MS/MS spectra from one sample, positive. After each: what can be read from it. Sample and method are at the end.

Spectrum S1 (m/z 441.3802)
62.0605:6[C2H8NO+] 70.0658:13[C4H8N+] 91.0401:6[C3H7O3+] 115.0868:8[C5H11N2O+] 116.0711:13[C5H10NO2+] 158.0929:33[C6H12N3O2+] 175.1198:10[C6H15N4O2+] 272.7151:7 274.9546:7 295.7473:7 421.3427:7 441.3825:100[precursor]
Identity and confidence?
[M+H]+ of C24H48N4O3; a weak lead is CCCCCCCCCCCCCCCCCC(=O)NC(CCCN=C(N)N)C(=O)O or something close to it. Class: Carboxylic acids and derivatives. RT = 394 s

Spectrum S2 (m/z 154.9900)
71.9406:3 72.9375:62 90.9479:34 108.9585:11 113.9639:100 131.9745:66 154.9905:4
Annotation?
Reads as inorganic or metal-containing ion. RT = 395 s

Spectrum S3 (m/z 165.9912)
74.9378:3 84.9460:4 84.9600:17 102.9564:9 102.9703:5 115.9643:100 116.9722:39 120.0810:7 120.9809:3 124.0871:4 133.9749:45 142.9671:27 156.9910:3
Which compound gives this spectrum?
Reads as inorganic or metal-containing ion. RT = 395 s

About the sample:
Organism or sample type: Mus musculus
Acquired on: Q Exactive
Extract: methanol-water (1:1)
Method: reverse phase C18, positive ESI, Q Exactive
Material: duodenum
Dataset: ABX 3D Mouse Plates 1-16
Tags: 3DMouse
Accession: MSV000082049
